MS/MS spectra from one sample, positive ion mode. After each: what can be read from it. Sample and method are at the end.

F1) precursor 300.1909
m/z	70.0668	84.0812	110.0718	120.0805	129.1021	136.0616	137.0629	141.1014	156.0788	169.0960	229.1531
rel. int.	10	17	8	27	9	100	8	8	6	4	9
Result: Best ion formula, uncertain: C14H26N3O4+. Elutes at 2.2 min.
Candidates for C14H25N3O4 [M+H]+, with the chance of each: Ala-Pro-Ile, CCC(C)C(NC(=O)C1CCCN1C(=O)C(C)N)C(=O)O 0.07 | Ala-Pro-Leu, CC(C)CC(NC(=O)C1CCCN1C(=O)C(C)N)C(=O)O 0.04 | other 0.89
Annotated peaks: 84.0812 C5H10N+ | 110.0718 C5H8N3+ | 120.0805 C8H10N+ | 129.1021 C6H13N2O+ | 136.0616 C4H10NO4+ | 141.1014 C7H13N2O+ | 229.1531 C11H21N2O3+ (C3H5NO lost)

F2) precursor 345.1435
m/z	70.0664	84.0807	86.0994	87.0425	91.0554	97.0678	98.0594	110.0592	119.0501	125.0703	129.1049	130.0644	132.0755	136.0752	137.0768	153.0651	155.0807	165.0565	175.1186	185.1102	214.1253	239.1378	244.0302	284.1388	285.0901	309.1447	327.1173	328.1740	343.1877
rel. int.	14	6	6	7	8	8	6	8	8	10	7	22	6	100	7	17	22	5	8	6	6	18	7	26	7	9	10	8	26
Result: Tentatively Tyr-Tyr, NC(Cc1ccc(O)cc1)C(=O)NC(Cc1ccc(O)cc1)C(=O)O or a related isomer (C18H20N2O5, [M+H]+). This scan alone may not settle the call. Elutes at 1.9 min.
Candidates for C18H20N2O5 [M+H]+, with the chance of each: Tyr-Tyr, NC(Cc1ccc(O)cc1)C(=O)NC(Cc1ccc(O)cc1)C(=O)O 0.55 | other 0.45
Annotated peaks: 84.0807 C5H10N+ | 91.0554 C7H7+ | 98.0594 C5H8NO+ | 110.0592 C6H8NO+ | 119.0501 C8H7O+ | 125.0703 C6H9N2O+ | 130.0644 C9H8N+ | 136.0752 C8H10NO+ | 153.0651 C7H9N2O2+ | 155.0807 C7H11N2O2+

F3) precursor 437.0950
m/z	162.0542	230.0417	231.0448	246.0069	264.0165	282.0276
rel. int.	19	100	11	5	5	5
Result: Best ion formula, uncertain: C20H18N2NaO8+. Elutes at 2.4 min.
Annotated peaks: 162.0542 C9H8NO2+ | 230.0417 C10H9NNaO4+

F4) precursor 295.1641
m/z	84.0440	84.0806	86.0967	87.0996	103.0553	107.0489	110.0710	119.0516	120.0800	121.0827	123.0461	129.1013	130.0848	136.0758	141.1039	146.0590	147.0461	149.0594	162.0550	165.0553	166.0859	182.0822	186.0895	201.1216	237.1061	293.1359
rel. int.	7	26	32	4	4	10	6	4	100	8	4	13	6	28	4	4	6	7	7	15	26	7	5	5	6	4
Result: Tentatively H-Leu-Tyr-OH, CC(C)CC(N)C(=O)NC(Cc1ccc(O)cc1)C(=O)O or a related isomer (C15H22N2O4, [M+H]+). Class: Carboxylic acids and derivatives. Elutes at 2.2 min.
Candidates for C15H22N2O4 [M+H]+, with the chance of each: H-Leu-Tyr-OH, CC(C)CC(N)C(=O)NC(Cc1ccc(O)cc1)C(=O)O 0.08 | 2-(6-aminohexanoylamino)-3-(4-hydroxyphenyl)propanoic acid, NCCCCCC(=O)NC(Cc1ccc(O)cc1)C(=O)O 0.03 | other 0.89
Annotated peaks: 84.0440 C4H6NO+ | 84.0806 C5H10N+ | 86.0967 C5H12N+ | 103.0553 C8H7+ | 107.0489 C7H7O+ | 120.0800 C8H10N+ | 129.1013 C6H13N2O+ | 136.0758 C8H10NO+ | 146.0590 C9H8NO+ | 149.0594 C9H9O2+ | 162.0550 C9H8NO2+ | 165.0553 C9H9O3+ | 166.0859 C9H12NO2+ | 182.0822 C9H12NO3+

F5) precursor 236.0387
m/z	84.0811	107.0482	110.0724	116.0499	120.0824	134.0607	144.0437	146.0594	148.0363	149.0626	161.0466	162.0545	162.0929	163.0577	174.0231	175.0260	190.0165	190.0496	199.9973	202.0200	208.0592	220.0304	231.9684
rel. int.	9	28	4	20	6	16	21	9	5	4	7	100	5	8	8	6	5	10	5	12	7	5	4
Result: Formula candidates: C11H10NO3S+ (67% of fragment height). The first would be C11H9NO3S as [M+H]+. Under C11H10NO3S+: assigned ions: 190.0496 C10H8NO3+, 162.0545 C9H8NO2+, 146.0594 C9H8NO+, 144.0437 C9H6NO+, 134.0607 C8H8NO+, 116.0499 C8H6N+, 107.0482 C7H7O+. Elutes at 2.5 min.

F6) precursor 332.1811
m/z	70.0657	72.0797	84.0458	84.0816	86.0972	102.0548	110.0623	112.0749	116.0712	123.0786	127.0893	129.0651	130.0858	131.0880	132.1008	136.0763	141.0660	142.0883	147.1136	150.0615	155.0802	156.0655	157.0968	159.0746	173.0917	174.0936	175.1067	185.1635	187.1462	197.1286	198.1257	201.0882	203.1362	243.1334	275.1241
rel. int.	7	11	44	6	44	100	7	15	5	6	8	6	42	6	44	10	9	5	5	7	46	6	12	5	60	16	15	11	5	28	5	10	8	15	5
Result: Likely formula C14H25N3O6 ([M+H]+, ion C14H26N3O6+). Elutes at 1.9 min.
Annotated peaks: 70.0657 C4H8N+ | 72.0797 C4H10N+ | 84.0816 C5H10N+ | 86.0972 C5H12N+ | 102.0548 C4H8NO2+ | 112.0749 C6H10NO+ | 116.0712 C5H10NO2+ | 129.0651 C5H9N2O2+ | 130.0858 C6H12NO2+ | 136.0763 C8H10NO+ | 141.0660 C6H9N2O2+ | 147.1136 C6H15N2O2+ | 156.0655 C7H10NO3+ | 157.0968 C7H13N2O2+ | 173.0917 C7H13N2O3+ | 175.1067 C7H15N2O3+ | 197.1286 C10H17N2O2+ | 201.0882 C8H13N2O4+ | 243.1334 C11H19N2O4+ (C3H7NO2 lost) | 275.1241 C11H19N2O6+ (C3H7N lost)

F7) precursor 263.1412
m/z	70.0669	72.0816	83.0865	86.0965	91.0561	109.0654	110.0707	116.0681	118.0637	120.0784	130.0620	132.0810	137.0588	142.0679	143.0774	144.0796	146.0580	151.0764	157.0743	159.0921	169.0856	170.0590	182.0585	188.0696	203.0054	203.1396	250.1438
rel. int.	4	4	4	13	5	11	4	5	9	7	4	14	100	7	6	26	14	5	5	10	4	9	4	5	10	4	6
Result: Best ion formula, uncertain: C14H19N2O3+. This spectrum alone may not be enough to confirm it. Elutes at 1.9 min.
Candidates for C14H18N2O3 [M+H]+, with the chance of each: Prolylyphenylalanine, O=C(O)C(Cc1ccccc1)NC(=O)C1CCCN1 0.48 | other 0.52
Annotated peaks: 72.0816 C4H10N+ | 83.0865 C6H11+ | 86.0965 C5H12N+ | 109.0654 C7H9O+ | 132.0810 C9H10N+ | 137.0588 C8H9O2+ | 151.0764 C9H11O2+ | 159.0921 C10H11N2+ | 169.0856 C9H13O3+ (C5H6N2 lost) | 170.0590 C11H8NO+ (C3H11NO2 lost) | 188.0696 C11H10NO2+ (C3H9NO lost)

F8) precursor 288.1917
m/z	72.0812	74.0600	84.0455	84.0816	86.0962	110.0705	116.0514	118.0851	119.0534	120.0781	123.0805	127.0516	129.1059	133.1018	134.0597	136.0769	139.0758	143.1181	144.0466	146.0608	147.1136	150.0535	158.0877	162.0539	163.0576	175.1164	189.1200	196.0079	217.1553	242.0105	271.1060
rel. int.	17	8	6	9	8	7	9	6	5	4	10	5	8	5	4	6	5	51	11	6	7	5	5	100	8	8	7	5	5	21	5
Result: Fragments with one fitting formula: 86.0962 C5H12N+, 84.0816 C5H10N+, 84.0455 C4H6NO+, 74.0600 C3H8NO+, 72.0812 C4H10N+. Elutes at 1.7 min.

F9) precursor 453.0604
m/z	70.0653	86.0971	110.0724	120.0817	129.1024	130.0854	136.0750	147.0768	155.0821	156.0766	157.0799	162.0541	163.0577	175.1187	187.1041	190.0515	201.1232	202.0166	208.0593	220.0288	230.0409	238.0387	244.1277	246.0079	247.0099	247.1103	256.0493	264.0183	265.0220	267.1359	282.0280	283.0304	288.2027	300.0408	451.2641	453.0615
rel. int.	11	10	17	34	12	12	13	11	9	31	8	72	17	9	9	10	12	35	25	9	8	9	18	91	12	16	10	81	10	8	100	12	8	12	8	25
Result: Fragments with one fitting formula: 120.0817 C8H10N+, 86.0971 C5H12N+, 70.0653 C4H8N+. Elutes at 2.5 min.

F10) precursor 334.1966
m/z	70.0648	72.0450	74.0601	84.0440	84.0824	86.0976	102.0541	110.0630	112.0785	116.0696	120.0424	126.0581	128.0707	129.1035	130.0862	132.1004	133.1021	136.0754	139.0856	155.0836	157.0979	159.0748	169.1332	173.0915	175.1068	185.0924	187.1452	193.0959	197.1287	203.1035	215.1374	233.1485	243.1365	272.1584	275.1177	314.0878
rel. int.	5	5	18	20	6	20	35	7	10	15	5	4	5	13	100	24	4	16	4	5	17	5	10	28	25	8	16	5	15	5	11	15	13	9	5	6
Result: Fragments with one fitting formula: 116.0696 C5H10NO2+, 102.0541 C4H8NO2+, 86.0976 C5H12N+, 84.0440 C4H6NO+, 74.0601 C3H8NO+, 72.0450 C3H6NO+. Elutes at 2.0 min.

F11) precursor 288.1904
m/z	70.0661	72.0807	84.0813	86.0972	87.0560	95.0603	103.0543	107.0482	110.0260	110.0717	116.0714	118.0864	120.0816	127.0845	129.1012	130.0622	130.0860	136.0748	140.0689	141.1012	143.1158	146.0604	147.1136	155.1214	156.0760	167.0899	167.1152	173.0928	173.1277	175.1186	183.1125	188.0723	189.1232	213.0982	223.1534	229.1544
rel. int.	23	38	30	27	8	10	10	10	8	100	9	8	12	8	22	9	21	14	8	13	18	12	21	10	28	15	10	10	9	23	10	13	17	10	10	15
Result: Fragments with one fitting formula: 118.0864 C5H12NO2+, 95.0603 C5H7N2+, 87.0560 C3H7N2O+, 86.0972 C5H12N+, 84.0813 C5H10N+, 72.0807 C4H10N+, 70.0661 C4H8N+. Elutes at 2.3 min.

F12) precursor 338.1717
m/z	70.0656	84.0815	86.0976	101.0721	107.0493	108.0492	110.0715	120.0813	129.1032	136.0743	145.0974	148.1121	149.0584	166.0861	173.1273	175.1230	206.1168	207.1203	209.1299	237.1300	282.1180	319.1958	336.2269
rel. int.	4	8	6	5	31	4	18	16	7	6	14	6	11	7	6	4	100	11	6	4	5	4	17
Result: Likely formula C16H23N3O5 ([M+H]+, ion C16H24N3O5+). Elutes at 2.5 min.
Annotated peaks: 70.0656 C4H8N+ | 84.0815 C5H10N+ | 86.0976 C5H12N+ | 101.0721 C4H9N2O+ | 107.0493 C7H7O+ | 110.0715 C5H8N3+ | 120.0813 C8H10N+ | 129.1032 C6H13N2O+ | 145.0974 C6H13N2O2+ | 148.1121 C10H14N+ | 149.0584 C7H7N3O+• | 166.0861 C9H12NO2+ | 173.1273 C8H17N2O2+ | 175.1230 C11H15N2+ | 206.1168 C12H16NO2+ | 209.1299 C11H17N2O2+

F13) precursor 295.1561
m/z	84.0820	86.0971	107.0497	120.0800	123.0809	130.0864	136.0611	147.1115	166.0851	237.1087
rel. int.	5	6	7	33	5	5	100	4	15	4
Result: Fragments with one fitting formula: 107.0497 C7H7O+, 86.0971 C5H12N+. Elutes at 2.2 min.

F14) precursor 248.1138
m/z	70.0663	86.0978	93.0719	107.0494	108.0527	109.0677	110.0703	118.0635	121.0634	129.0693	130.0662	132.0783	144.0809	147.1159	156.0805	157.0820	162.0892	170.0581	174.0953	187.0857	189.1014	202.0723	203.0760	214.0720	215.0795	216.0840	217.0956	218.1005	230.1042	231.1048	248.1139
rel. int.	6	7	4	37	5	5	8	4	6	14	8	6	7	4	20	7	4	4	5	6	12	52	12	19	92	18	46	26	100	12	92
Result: Likely formula C11H13N5O2 ([M+H]+, ion C11H14N5O2+). Elutes at 2.2 min.
Candidates for C11H13N5O2 [M+H]+, with the chance of each: CC(CO)c1cn2c3nc[nH]c3c(=O)n(C)c2n1 (in silico) 0.14 | other 0.86
Annotated peaks: 107.0494 C7H7O+ | 110.0703 C5H8N3+ | 130.0662 C9H8N+ | 202.0723 C9H8N5O+ (C2H6O lost) | 214.0720 C10H8N5O+ (CH6O lost) | 215.0795 C10H9N5O+• | 217.0956 C10H11N5O+• | 230.1042 C11H12N5O+ (H2O lost) | 248.1139 precursor

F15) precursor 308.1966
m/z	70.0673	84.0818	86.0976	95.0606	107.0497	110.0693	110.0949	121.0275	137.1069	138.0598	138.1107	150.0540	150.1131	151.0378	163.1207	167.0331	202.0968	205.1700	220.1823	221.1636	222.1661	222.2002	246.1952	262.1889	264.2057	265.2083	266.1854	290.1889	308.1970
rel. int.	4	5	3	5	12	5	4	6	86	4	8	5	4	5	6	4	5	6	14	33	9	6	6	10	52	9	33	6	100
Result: Likely formula C16H25N3O3 ([M+H]+, ion C16H26N3O3+). This scan alone may not settle the call. Elutes at 2.1 min.
Annotated peaks: 84.0818 C5H10N+ | 86.0976 C5H12N+ | 95.0606 C5H7N2+ | 107.0497 C7H7O+ | 137.1069 C8H13N2+ | 150.0540 C8H8NO2+ | 150.1131 C6H16NO3+ | 205.1700 C13H21N2+ | 221.1636 C13H21N2O+ (C3H5NO2 lost) | 246.1952 C15H24N3+ (CH2O3 lost) | 264.2057 C15H26N3O+ (CO2 lost) | 266.1854 C14H24N3O2+ (C2H2O lost) | 308.1970 precursor

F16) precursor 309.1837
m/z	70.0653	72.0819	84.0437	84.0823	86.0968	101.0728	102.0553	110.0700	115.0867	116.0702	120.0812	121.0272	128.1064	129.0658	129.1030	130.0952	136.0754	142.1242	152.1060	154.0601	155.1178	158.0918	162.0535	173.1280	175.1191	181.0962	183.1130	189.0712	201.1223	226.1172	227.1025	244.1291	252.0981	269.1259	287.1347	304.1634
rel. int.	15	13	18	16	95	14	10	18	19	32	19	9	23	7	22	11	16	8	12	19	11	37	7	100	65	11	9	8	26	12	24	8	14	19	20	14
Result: Best ion formula, uncertain: C16H25N2O4+. This scan alone may not settle the call. Elutes at 2.5 min.
Annotated peaks: 70.0653 C4H8N+ | 72.0819 C4H10N+ | 84.0437 C4H6NO+ | 86.0968 C5H12N+ | 102.0553 C4H8NO2+ | 115.0867 C5H11N2O+ | 116.0702 C5H10NO2+ | 120.0812 C8H10N+ | 128.1064 C7H14NO+ | 129.0658 C5H9N2O2+ | 129.1030 C6H13N2O+ | 136.0754 C8H10NO+ | 152.1060 C9H14NO+ | 155.1178 C8H15N2O+ | 173.1280 C8H17N2O2+ | 181.0962 C9H13N2O2+ | 183.1130 C9H15N2O2+ | 201.1223 C9H17N2O3+ | 227.1025 C10H15N2O4+ (C6H10 lost)

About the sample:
Sample origin: Mus musculus
Instrument: maXis
Preparation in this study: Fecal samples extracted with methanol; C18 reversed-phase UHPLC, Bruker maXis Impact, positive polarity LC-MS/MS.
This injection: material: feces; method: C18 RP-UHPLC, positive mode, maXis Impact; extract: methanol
Project: SEED Mouse Fecal
Tags: mouse, fecal, SEED
